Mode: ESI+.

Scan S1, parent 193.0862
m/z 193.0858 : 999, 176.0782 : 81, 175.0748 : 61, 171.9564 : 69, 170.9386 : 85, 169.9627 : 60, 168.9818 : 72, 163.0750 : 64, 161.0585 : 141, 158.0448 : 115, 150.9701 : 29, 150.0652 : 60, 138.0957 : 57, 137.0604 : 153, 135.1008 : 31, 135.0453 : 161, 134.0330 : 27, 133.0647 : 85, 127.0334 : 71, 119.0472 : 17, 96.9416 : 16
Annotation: Ion C11H13O3+, likely [M+H]+ of C11H12O3; structure open. Retention time: 3.7 min.

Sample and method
Source: Homo sapiens
Instrument: maXis
Preparation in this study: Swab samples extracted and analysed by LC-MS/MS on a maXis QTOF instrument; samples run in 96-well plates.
Sample metadata: material: skin of right hand
Title: Amazon skin and environmental samples
Tags: Amazon, skin, environment
Accession: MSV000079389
